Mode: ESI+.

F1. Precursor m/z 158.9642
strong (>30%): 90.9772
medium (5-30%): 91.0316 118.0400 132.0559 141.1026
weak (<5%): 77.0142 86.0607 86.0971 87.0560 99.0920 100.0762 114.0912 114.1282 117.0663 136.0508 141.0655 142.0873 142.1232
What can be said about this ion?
Not annotated. Eluted at 0.6 min.

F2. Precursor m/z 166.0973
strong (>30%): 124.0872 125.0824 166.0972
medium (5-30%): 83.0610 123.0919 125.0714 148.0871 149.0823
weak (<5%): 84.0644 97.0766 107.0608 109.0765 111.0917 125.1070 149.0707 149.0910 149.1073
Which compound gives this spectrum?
Ion C8H12N3O+, likely [M+H]+ of C8H11N3O; structure open. (p = 0.88). Eluted at 0.6 min.
Structure candidates for C8H11N3O [M+H]+, most likely first: N-(2,5-dimethylpyrimidin-4-yl)acetamide, CC(=O)Nc1nc(C)ncc1C (in silico): 9% | CC(=O)Nc1cnc(C)nc1C (in silico): 4% | CC(=O)Nc1nc(C)cnc1C (in silico): 4% | not listed: 83%
Annotated peaks: 166.0972 precursor | 149.0707 C8H9N2O+ loss of NH3 | 148.0871 C8H10N3+ loss of H2O | 125.0714 C6H9N2O+ loss of C2H3N | 124.0872 C6H10N3+ loss of C2H2O | 123.0919 C7H11N2+ loss of HNCO | 83.0610 C4H7N2+ loss of C4H5NO

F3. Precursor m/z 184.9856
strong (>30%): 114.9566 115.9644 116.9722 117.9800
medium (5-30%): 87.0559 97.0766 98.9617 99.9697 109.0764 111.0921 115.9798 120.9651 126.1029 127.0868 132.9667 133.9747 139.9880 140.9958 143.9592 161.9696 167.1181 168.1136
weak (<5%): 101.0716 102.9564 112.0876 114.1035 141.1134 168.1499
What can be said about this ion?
Likely inorganic or metal-containing ion. (p = 0.80). Eluted at 0.6 min.

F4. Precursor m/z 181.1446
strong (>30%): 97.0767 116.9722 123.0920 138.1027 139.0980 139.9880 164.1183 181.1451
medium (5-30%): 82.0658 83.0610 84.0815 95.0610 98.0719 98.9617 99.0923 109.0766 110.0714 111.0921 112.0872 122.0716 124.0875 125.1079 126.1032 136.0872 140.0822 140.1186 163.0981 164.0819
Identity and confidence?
Tentative composition C9H17N4+. (p = 0.68). Eluted at 0.6 min.
Annotated peaks: 181.1451 precursor | 164.1183 C9H14N3+ loss of NH3 | 140.1186 C7H14N3+ loss of C2H3N | 139.0980 C6H11N4+ loss of C3H6 | 138.1027 C7H12N3+ loss of C2H5N | 136.0872 C7H10N3+ loss of C2H7N | 126.1032 C6H12N3+ loss of C3H5N | 125.1079 C7H13N2+ loss of C2H4N2 | 124.0875 C6H10N3+ loss of C3H7N | 123.0920 C7H11N2+ loss of C2H6N2 | 122.0716 C6H8N3+ loss of C3H9N | 112.0872 C5H10N3+ loss of C4H7N | 111.0921 C6H11N2+ loss of C3H6N2 | 110.0714 C5H8N3+ loss of C4H9N | 109.0766 C6H9N2+ loss of C3H8N2 | 99.0923 C5H11N2+ loss of C4H6N2 | 98.0719 C4H8N3+ loss of C5H9N | 97.0767 C5H9N2+ loss of C4H8N2 | 95.0610 C5H7N2+ loss of C4H10N2 | 84.0815 C5H10N+ loss of C4H7N3 | 83.0610 C4H7N2+ loss of C5H10N2 | 82.0658 C5H8N+ loss of C4H9N3

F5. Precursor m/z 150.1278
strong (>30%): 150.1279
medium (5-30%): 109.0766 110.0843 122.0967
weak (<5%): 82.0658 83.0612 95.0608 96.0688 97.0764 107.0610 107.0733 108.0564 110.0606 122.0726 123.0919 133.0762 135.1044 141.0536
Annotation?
The ion is C10H16N+. Eluted at 0.7 min.

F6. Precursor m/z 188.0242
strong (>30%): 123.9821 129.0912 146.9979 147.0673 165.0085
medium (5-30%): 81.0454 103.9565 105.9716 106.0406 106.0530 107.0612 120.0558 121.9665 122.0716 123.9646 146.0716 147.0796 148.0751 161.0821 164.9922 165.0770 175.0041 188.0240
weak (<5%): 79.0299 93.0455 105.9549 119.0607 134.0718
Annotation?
Likely iron adduct ion: FeC5H12N2O2+. A better scan would help confirm this. (p = 0.79). Eluted at 0.7 min.

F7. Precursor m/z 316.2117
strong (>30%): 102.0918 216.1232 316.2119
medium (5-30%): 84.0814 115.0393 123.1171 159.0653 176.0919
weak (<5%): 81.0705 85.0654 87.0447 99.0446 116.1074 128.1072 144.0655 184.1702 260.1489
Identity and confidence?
Tentatively COC(=O)CCC(=O)OCCN1C(C)(C)CC(O)CC1(C)C (C16H29NO5, [M+H]+). (p = 0.65). Eluted at 0.7 min.
Structure candidates for C16H29NO5 [M+H]+, most likely first: COC(=O)CCC(=O)OCCN1C(C)(C)CC(O)CC1(C)C: 65% | C=C(CC(=O)OC)OOCCN1C(C)(C)CC(O)CC1(C)C: 6% | COC(=O)CCC(=O)OCCN1C(C)(C)CCC(O)C1(C)C: 3% | not listed: 26%
Annotated peaks: 316.2119 precursor | 216.1232 C10H18NO4+ | 176.0919 C7H14NO4+ | 159.0653 C7H11O4+ | 123.1171 C9H15+ | 115.0393 C5H7O3+ | 102.0918 C5H12NO+ | 99.0446 C5H7O2+ | 85.0654 C5H9O+ | 84.0814 C5H10N+ | 81.0705 C6H9+

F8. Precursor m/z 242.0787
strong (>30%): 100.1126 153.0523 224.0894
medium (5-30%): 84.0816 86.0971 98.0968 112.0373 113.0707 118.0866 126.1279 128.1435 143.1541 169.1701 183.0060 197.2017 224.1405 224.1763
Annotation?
Tentative composition C9H17KNO4+. This ion alone may not settle the call. Eluted at 0.7 min.

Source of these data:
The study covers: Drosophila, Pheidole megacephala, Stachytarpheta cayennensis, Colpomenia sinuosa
MS platform: Q Exactive
Run details: latitude and longitude as deposited: 21.62 N, 158.02 W; material: insect; method: C18 reverse phase, positive mode, Q Exactive; extract: methanol-water (4:1)
Project: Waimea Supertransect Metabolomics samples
